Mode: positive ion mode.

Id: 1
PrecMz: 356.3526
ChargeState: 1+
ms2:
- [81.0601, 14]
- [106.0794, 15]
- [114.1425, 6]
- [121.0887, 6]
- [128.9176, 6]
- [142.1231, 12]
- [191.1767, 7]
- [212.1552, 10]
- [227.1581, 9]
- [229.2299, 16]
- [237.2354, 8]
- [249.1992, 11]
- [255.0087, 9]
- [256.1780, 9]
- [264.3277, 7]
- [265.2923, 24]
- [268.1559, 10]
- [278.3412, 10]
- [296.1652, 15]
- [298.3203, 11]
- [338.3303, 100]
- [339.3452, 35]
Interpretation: Ion formula probably C22H46NO2+. Much of the strong signal is not assigned to this ion. tR 7.3 min.

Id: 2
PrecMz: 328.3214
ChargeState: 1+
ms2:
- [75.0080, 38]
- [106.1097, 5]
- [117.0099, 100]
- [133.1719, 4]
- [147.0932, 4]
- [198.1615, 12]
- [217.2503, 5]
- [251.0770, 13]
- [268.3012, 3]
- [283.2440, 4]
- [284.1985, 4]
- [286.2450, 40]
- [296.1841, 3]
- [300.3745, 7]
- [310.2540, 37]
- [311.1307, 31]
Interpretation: Ion formula probably C20H42NO2+. Much of the strong signal is not assigned to this ion. tR 7.4 min.

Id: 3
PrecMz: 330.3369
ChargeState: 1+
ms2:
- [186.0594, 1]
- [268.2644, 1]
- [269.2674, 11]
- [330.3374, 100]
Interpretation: Composition C20H44NO2+; not identified further. This scan alone may not settle the call. tR 7.4 min.

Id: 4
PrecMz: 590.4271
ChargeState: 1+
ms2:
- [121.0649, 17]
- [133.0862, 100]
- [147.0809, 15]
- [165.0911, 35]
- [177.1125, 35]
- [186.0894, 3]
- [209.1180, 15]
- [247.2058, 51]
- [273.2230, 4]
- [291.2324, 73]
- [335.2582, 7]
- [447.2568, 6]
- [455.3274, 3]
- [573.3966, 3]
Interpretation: [M+NH4]+ of C31H56O9; a weak lead is CCCCCCCCCc1ccc(OCCOCCOCCOCCOCCOCCOCCOCCO)cc1 or something close to it. Confidence 0.52. tR 7.5 min.
Annotated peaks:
  291.2324 C19H31O2+
  247.2058 C17H27O+
  209.1180 C12H17O3+
  165.0911 C10H13O2+
  147.0809 C10H11O+
  121.0649 C8H9O+
Structure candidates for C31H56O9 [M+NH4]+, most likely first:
  CCCCCCCCCc1ccc(OCCOCCOCCOCCOCCOCCOCCOCCO)cc1, p=29%
  CCC(C)CCC(CC)c1ccc(OCCOCCOCCOCCOCCOCCOCCOCCO)cc1, p=4%
  CCCCCCC(C)(C)c1ccc(OCCOCCOCCOCCOCCOCCOCCOCCO)cc1, p=4%
  CCCCC(CCCC)c1ccc(OCCOCCOCCOCCOCCOCCOCCOCCO)cc1, p=3%
  none of these, p=60%

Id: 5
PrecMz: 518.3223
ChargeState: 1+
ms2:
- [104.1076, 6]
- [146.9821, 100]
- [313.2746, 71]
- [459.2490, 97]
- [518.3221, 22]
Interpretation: Tentatively the lipid LPC 16:0 (C24H50NO7P, [M+Na]+). Confidence 0.64. tR 7.5 min.
Annotated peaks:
  518.3221 precursor
  459.2490 C21H41NaO7P+ (C3H9N lost)
  313.2746 C19H37O3+
  146.9821 C2H5NaO4P+
  104.1076 C5H14NO+

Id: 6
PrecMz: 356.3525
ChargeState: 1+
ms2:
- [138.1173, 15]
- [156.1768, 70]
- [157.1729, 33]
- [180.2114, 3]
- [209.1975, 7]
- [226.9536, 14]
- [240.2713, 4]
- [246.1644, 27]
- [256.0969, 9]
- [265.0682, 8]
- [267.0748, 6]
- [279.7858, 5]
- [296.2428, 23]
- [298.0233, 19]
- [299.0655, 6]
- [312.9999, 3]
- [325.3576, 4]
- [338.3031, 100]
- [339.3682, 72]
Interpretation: Ion formula probably C22H46NO2+. Much of the strong signal is not assigned to this ion. tR 7.5 min.

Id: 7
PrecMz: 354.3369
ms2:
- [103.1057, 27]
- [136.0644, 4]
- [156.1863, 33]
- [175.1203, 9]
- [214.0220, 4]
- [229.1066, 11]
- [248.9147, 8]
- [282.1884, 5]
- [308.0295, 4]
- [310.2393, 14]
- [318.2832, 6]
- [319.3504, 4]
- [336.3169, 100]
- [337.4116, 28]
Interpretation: Composition C22H44NO2+; not identified further. This scan alone may not settle the call. Much of the strong signal is not assigned to this ion. tR 7.5 min.

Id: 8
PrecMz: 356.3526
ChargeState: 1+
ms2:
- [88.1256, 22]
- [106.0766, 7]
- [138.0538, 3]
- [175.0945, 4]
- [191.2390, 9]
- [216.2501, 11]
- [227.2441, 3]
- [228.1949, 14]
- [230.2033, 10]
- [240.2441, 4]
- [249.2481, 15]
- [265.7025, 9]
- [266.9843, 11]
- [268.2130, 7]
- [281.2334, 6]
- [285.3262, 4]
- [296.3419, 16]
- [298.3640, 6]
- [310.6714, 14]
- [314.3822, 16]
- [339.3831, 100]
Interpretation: Ion formula probably C22H46NO2+. Much of the strong signal is not assigned to this ion. tR 7.7 min.

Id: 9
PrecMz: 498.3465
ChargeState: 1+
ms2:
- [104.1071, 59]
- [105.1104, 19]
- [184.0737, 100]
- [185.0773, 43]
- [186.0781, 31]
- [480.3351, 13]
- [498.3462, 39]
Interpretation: Ion formula probably C24H51NO7P+. The selected precursor is its M+2 isotope peak. Confidence 0.84. tR 7.7 min.

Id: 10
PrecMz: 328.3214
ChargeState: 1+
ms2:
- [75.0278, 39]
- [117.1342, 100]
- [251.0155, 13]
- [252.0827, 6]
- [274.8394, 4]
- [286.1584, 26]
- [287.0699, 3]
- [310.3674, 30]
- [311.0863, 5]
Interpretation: Ion formula probably C20H42NO2+. Much of the strong signal is not assigned to this ion. tR 7.8 min.

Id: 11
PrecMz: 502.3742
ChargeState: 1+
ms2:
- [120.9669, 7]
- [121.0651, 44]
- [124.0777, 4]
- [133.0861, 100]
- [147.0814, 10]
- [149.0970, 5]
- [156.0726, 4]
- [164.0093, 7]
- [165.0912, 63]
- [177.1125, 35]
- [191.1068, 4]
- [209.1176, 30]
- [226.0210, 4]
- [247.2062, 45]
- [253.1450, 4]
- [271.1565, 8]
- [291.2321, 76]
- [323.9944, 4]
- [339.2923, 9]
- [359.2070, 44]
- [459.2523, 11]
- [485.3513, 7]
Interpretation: [M+NH4]+ of C27H48O7; a weak lead is CCCCCCCCCc1ccc(OCCOCCOCCOCCOCCOCCO)cc1 or something close to it. Class: Benzene and substituted derivatives. Confidence 0.51. tR 7.8 min.
Annotated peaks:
  359.2070 C18H31O7+
  247.2062 C17H27O+
  209.1176 C12H17O3+
  165.0912 C10H13O2+
  149.0970 C10H13O+
  147.0814 C10H11O+
  121.0651 C8H9O+
Structure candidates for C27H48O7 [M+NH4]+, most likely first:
  CCCCCCCCCc1ccc(OCCOCCOCCOCCOCCOCCO)cc1, p=37%
  CCCCCCC(C)(C)c1ccc(OCCOCCOCCOCCOCCOCCO)cc1, p=29%
  CCC(C)CCC(CC)c1ccc(OCCOCCOCCOCCOCCOCCO)cc1, p=4%
  none of these, p=30%

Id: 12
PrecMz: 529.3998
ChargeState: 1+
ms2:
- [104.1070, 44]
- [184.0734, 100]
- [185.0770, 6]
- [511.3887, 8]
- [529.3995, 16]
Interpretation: Tentative formulas, best first: C32H53N2O4+ 0.84. Assuming C32H53N2O4+: main product ions: 511.3887 C32H51N2O3+, 104.1070 C5H14NO+. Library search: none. tR 7.9 min.

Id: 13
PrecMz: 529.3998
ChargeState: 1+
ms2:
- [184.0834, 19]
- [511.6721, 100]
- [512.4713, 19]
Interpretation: Ion formula probably C32H53N2O4+. This scan alone may not settle the call. Much of the strong signal is not assigned to this ion. tR 7.9 min.

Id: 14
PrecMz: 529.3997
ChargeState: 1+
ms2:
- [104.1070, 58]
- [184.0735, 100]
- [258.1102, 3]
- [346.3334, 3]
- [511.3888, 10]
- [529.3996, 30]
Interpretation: Losses from the precursor: H2O to 511.3888. Tentative formulas, best first: C32H53N2O4+ 0.77. If right, neutral C32H52N2O4, [M+H]+. Assuming C32H53N2O4+: main product ions: 511.3888 C32H51N2O3+, 104.1070 C5H14NO+. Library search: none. tR 8.0 min.

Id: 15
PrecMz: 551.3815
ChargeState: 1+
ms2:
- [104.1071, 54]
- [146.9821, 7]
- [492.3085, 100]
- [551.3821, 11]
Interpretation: Losses from the precursor: C3H9N to 492.3085. By mass alone: 104.1071 C5H14NO+. Possible markers: 104.1071 (choline). No formula scored well. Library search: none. tR 8.0 min.

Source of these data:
Sample origin: Homo sapiens
MS platform: LTQ Orbitrap Velos
This injection: treatment: viral protein NSP1 plasmid; strain: HEK293T; time: 48 h; material: cells
Study: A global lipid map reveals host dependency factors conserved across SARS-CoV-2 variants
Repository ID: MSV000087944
